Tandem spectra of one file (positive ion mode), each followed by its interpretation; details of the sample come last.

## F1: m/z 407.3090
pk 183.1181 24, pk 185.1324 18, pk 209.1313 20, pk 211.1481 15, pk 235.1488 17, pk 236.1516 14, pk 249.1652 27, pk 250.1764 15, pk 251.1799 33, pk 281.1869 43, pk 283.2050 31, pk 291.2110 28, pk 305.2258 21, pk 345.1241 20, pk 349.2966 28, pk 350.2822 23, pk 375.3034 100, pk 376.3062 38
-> No formula scored well. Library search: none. Retention time: 7.4 min.

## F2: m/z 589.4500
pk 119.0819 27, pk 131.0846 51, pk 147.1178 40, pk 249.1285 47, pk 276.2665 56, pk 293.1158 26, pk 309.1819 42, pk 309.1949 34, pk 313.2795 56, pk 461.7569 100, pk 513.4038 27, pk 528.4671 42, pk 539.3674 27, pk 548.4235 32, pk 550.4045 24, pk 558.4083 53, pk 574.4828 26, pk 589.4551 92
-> Losses from the precursor: CH5N to 558.4083. Fragments with one fitting formula: 147.1178 C11H15+, 119.0819 C4H11N2O2+. No formula scored well. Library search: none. Retention time: 7.4 min.

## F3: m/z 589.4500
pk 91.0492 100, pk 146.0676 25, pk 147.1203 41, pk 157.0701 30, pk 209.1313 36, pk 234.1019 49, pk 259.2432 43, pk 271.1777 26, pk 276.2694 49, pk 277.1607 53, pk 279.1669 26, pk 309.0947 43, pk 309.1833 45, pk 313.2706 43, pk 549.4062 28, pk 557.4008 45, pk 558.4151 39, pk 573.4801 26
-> No formula scored well. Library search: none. Retention time: 7.4 min.

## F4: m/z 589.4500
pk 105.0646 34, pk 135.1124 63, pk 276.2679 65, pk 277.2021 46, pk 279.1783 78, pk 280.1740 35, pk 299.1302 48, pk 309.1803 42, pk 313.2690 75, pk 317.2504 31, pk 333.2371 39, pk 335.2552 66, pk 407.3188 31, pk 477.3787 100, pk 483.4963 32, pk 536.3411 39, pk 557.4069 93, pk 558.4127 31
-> Fragments with one fitting formula: 135.1124 C5H15N2O2+. No formula scored well. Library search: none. Retention time: 7.4 min.

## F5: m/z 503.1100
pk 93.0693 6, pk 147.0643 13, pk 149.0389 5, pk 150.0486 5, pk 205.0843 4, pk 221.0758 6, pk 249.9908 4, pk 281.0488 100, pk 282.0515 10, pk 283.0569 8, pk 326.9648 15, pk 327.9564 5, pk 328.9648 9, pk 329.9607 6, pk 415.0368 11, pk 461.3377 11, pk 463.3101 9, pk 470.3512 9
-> Reads as siloxane background ion. A better scan would help confirm this. (p = 0.93). Retention time: 7.4 min.

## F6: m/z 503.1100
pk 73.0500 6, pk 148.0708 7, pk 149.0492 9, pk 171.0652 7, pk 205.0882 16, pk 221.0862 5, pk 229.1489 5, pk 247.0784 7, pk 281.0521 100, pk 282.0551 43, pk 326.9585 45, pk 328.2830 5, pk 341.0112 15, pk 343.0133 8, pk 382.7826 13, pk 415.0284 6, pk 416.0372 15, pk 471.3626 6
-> Reads as siloxane background ion. A better scan would help confirm this. (p = 0.93). Retention time: 7.4 min.

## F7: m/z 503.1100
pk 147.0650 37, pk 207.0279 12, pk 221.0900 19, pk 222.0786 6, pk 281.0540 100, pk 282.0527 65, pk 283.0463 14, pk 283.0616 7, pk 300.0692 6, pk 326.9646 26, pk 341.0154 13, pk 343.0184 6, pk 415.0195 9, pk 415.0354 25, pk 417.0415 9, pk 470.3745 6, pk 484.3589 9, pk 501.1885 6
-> Reads as siloxane background ion. (p = 0.95). Retention time: 7.4 min.

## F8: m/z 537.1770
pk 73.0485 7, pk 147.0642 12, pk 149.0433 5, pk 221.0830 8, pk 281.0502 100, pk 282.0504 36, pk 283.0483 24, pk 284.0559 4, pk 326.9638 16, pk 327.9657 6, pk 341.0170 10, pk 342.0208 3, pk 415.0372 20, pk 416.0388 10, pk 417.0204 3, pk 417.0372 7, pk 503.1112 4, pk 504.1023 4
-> Reads as siloxane background ion. (p = 0.95). Retention time: 7.4 min.

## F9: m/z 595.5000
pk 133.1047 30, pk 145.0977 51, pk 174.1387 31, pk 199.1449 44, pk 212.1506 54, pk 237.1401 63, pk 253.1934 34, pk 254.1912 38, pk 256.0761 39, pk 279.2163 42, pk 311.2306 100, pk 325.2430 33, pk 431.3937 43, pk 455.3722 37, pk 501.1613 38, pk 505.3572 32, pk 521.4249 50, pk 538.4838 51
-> Fragments with one fitting formula: 145.0977 C6H13N2O2+. No formula scored well. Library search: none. Retention time: 7.4 min.

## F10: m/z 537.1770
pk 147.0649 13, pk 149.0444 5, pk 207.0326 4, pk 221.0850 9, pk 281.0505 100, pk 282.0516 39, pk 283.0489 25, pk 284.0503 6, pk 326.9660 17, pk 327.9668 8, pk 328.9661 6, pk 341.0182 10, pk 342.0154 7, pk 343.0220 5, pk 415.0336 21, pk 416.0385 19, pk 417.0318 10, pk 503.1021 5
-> Reads as siloxane background ion. (p = 0.95). Retention time: 7.4 min.

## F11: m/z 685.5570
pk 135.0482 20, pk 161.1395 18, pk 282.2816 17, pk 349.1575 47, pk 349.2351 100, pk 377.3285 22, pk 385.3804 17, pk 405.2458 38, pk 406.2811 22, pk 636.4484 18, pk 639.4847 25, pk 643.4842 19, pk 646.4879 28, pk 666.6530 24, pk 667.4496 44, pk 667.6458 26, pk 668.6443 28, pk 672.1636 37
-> Fragments with one fitting formula: 161.1395 C6H17N4O+. No formula scored well. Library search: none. Retention time: 7.4 min.

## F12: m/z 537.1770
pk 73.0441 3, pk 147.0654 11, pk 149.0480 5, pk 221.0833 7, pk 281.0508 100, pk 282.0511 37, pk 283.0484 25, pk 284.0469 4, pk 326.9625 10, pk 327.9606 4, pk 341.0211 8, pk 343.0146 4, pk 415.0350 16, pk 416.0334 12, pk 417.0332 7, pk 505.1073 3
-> Reads as siloxane background ion. (p = 0.95). Retention time: 7.5 min.

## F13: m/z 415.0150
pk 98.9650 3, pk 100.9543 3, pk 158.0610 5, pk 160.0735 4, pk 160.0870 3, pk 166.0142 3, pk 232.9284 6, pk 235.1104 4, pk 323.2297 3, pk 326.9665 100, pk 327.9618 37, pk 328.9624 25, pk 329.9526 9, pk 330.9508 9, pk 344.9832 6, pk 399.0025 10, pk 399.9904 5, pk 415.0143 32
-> Reads as inorganic or metal-containing ion. (p = 0.65). Retention time: 7.5 min.

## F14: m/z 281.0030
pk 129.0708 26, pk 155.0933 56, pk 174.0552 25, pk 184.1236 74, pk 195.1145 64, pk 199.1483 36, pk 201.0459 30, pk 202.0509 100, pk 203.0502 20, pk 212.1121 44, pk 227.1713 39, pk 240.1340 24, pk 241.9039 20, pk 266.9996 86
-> Losses from the precursor: SO3 to 201.0459. No formula scored well. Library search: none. Retention time: 7.5 min.

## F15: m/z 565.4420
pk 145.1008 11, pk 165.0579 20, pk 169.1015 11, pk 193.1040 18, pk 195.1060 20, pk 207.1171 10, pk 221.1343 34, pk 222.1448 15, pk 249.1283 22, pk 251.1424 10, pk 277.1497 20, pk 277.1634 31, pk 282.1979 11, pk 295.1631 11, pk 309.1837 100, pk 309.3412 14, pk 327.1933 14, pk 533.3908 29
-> Fragments with one fitting formula: 169.1015 C13H13+, 145.1008 C11H13+. No formula scored well. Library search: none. Retention time: 7.5 min.

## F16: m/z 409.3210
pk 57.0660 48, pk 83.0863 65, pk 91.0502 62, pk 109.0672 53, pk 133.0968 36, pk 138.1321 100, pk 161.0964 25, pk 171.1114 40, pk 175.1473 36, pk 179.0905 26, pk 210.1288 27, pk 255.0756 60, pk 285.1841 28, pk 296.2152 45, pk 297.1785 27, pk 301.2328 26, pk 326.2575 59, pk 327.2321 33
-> Fragments with one fitting formula: 133.0968 C5H13N2O2+, 83.0863 C6H11+. No formula scored well. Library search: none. Retention time: 7.5 min.

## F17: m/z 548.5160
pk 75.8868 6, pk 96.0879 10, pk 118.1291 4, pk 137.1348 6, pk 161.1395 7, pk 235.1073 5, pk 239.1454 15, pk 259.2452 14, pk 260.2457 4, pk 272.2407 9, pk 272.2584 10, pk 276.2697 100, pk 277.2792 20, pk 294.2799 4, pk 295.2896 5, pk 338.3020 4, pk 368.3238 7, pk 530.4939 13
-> Fragments with one fitting formula: 161.1395 C6H17N4O+. Formula candidates: C34H66N3O2+ 0.14. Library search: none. Retention time: 7.5 min.

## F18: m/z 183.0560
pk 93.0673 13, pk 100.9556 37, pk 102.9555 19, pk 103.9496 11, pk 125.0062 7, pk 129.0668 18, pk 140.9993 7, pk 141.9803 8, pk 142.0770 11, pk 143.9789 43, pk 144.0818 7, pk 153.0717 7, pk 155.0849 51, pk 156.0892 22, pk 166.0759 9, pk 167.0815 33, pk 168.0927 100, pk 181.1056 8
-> No formula scored well. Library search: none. Retention time: 7.6 min.

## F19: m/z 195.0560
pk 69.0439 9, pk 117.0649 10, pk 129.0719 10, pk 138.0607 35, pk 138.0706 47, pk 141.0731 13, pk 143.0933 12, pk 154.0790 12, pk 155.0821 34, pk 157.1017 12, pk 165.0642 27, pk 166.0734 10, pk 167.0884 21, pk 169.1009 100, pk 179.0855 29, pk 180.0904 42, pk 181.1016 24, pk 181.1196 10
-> No formula scored well. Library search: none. Retention time: 7.6 min.

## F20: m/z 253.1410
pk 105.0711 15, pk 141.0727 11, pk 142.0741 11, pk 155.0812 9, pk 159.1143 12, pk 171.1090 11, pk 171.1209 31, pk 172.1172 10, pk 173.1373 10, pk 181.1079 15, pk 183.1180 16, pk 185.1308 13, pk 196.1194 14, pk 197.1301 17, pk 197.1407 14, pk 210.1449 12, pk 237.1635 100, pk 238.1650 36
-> No formula scored well. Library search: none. Retention time: 7.6 min.

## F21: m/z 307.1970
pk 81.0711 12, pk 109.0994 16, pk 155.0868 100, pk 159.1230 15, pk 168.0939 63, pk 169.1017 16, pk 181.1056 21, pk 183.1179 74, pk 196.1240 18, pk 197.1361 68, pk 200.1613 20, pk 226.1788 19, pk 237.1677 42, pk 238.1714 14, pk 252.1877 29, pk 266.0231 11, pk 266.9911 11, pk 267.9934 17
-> No formula scored well. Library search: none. Retention time: 7.6 min.

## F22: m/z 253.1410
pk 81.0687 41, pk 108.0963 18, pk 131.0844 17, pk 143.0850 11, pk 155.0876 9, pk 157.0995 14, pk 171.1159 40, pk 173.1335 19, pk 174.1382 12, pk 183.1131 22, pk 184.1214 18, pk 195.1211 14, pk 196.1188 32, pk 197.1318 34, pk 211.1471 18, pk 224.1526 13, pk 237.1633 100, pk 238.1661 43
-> No formula scored well. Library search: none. Retention time: 7.6 min.

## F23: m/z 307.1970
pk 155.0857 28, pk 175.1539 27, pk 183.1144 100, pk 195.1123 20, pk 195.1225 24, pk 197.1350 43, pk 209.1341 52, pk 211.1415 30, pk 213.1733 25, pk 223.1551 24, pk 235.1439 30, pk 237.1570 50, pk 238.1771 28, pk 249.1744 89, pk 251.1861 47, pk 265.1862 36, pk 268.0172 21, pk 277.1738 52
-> Losses from the precursor: C2H2O to 265.1862, C5H8O4 to 175.1539. No formula scored well. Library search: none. Retention time: 7.6 min.

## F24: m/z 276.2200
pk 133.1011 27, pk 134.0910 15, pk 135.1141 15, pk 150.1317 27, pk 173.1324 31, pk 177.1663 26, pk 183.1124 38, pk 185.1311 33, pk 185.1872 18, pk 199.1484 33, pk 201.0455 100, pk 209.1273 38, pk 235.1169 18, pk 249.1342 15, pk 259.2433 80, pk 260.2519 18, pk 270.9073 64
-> No formula scored well. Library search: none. Retention time: 7.6 min.

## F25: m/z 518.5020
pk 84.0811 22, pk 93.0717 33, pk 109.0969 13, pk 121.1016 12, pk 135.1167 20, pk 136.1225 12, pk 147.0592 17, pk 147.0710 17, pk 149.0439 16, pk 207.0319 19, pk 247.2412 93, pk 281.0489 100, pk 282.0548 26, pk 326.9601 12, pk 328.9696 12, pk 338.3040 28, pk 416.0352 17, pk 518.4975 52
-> Fragments with one fitting formula: 135.1167 C10H15+, 121.1016 C9H13+, 84.0811 C5H10N+. Possible markers: 84.0811 (lysine or pipecolate immonium). No formula scored well. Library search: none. Retention time: 7.7 min.

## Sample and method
Instrument: Xevo TQ MS
Sample: run type: blank
Title: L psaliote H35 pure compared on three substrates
